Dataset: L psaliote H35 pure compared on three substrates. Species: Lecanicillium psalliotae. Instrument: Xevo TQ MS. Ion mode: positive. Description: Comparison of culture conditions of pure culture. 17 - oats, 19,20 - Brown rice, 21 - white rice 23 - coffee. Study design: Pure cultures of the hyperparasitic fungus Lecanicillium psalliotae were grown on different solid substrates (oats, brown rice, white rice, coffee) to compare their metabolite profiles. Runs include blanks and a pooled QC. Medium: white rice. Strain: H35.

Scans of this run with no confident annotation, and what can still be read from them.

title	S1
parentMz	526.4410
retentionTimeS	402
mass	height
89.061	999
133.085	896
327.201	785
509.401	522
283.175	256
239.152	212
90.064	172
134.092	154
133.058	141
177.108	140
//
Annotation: Fragments with one fitting formula: 89.061 C4H9O2+. Often a marker: 89.061 (polyethylene glycol unit); isomers are possible.

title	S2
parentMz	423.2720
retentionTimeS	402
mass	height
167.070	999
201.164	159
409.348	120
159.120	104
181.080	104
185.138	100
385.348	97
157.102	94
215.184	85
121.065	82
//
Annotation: Fragments with one fitting formula: 121.065 C8H9O+.

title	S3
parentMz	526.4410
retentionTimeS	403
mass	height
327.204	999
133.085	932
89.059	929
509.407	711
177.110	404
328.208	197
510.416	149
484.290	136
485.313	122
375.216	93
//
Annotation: Fragments with one fitting formula: 89.059 C4H9O2+. Often a marker: 89.059 (polyethylene glycol unit); isomers are possible.

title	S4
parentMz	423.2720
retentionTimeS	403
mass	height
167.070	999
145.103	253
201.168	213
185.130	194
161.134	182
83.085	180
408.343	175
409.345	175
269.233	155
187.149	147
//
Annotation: Fragments with one fitting formula: 83.085 C6H11+.

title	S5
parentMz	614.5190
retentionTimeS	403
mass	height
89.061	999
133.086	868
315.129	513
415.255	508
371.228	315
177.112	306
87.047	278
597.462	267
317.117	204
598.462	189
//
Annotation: Fragments with one fitting formula: 133.086 C6H13O3+, 89.061 C4H9O2+. Often a marker: 133.086 (polyethylene glycol unit), 89.061 (polyethylene glycol unit); isomers are possible.

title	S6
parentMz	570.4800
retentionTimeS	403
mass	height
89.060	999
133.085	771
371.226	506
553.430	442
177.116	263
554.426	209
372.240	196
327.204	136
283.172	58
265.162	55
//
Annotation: Fragments with one fitting formula: 89.060 C4H9O2+. Often a marker: 89.060 (polyethylene glycol unit); isomers are possible.

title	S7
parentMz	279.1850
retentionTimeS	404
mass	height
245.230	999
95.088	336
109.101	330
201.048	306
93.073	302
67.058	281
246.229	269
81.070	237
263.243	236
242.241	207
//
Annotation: Fragments with one fitting formula: 109.101 C8H13+, 81.070 C6H9+.

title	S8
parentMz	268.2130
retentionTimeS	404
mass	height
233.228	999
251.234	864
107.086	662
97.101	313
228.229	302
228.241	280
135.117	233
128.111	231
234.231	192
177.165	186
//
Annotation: Unassigned.

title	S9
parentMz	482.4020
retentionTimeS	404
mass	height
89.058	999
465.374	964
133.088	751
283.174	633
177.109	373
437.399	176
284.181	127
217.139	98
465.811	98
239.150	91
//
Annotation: Precursor loses NH3 to 465.374.

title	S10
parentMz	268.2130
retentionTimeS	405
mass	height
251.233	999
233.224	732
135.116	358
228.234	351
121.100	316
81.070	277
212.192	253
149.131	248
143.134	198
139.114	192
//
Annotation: Unassigned.

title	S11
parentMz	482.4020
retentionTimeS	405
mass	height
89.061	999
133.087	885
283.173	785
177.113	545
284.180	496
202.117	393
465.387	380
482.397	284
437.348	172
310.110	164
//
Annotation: Fragments with one fitting formula: 133.087 C6H13O3+. Often a marker: 133.087 (polyethylene glycol unit); isomers are possible.

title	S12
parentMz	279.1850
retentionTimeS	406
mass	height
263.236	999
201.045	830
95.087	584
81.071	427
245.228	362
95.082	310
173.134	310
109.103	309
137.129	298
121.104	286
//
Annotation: Unassigned.

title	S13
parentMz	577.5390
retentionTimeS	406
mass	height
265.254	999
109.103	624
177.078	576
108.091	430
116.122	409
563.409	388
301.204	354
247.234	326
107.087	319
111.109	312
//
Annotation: Not annotated.

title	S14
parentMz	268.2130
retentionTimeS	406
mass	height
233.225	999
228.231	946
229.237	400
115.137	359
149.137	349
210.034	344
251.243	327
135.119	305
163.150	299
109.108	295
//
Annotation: No annotation.

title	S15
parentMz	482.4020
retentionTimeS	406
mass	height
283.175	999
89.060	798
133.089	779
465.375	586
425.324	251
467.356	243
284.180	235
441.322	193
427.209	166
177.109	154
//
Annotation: Precursor loses NH3 to 465.375. Fragments with one fitting formula: 89.060 C4H9O2+. Often a marker: 89.060 (polyethylene glycol unit); isomers are possible.

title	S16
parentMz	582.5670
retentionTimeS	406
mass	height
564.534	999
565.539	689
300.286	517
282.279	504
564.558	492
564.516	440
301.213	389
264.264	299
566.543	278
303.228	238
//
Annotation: Precursor loses NH3 to 565.539, H2O to 564.558.

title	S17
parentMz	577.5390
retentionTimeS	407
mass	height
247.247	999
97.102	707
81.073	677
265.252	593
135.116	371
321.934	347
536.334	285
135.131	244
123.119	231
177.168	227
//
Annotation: Fragments with one fitting formula: 97.102 C7H13+.

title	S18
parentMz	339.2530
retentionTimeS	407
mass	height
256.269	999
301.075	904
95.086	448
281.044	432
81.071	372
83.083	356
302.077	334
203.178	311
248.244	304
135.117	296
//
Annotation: Ion formula probably C20H35O4+.

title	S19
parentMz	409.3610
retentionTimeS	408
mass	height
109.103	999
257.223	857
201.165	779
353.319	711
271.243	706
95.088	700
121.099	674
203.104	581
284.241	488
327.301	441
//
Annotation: No annotation.

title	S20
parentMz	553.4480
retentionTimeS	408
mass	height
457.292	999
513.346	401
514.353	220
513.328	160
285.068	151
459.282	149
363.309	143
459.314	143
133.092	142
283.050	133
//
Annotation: Unassigned.

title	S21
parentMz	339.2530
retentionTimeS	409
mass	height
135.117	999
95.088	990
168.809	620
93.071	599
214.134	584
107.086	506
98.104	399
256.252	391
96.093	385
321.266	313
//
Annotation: Ion formula probably C20H35O4+.

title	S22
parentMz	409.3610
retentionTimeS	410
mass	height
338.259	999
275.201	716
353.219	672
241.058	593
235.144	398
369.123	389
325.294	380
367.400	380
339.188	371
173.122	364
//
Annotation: No confident match or formula.

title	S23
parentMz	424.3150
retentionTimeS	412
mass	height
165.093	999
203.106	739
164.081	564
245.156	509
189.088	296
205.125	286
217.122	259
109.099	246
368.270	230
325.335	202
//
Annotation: Unknown.

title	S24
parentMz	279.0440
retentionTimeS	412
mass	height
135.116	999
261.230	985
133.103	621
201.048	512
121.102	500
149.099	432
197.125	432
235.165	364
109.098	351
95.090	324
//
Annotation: Unassigned.

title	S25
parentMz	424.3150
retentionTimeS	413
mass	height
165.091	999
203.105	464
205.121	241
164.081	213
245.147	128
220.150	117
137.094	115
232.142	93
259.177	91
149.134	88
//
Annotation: Unassigned.

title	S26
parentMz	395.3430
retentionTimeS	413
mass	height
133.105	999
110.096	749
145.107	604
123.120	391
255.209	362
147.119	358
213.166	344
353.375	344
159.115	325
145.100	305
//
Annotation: Fragments with one fitting formula: 110.096 C7H12N+.

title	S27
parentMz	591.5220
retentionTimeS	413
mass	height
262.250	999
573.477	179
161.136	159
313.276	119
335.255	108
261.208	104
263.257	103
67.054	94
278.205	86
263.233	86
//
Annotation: Ranked ion formulas (unconfirmed): C35H67N4O3+, score 0.59. Top candidate: [M+H]+ of C35H66N4O3. If C35H67N4O3+: assigned ions: 263.233 C13H31N2O3+, 262.250 C13H32N3O2+, 261.208 C15H25N4+, 67.054 C5H7+.

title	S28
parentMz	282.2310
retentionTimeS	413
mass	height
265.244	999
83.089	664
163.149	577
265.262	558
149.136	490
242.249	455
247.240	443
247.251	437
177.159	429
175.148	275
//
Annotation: Unknown.

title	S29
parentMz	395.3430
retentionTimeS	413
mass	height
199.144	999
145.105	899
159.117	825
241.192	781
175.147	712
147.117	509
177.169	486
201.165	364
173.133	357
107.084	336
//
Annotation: Fragments with one fitting formula: 173.133 C13H17+, 159.117 C12H15+, 147.117 C11H15+.

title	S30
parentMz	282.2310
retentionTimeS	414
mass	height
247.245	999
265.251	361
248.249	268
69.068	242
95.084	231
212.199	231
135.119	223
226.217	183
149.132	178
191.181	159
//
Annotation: Unknown.

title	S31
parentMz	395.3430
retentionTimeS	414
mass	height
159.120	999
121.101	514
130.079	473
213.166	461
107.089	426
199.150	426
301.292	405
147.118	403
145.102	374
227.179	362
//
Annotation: Fragments with one fitting formula: 147.118 C11H15+, 145.102 C11H13+, 121.101 C9H13+.

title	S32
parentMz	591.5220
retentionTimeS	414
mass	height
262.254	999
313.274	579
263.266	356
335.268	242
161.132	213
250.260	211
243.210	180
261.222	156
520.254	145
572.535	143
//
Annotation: Fragments with one fitting formula: 161.132 C12H17+.

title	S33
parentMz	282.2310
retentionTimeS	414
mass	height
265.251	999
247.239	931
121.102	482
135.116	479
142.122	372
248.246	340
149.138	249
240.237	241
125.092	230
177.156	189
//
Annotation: Not annotated.

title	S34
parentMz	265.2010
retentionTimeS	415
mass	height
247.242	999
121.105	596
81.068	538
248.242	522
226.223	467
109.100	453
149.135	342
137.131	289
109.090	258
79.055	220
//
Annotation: Unknown.
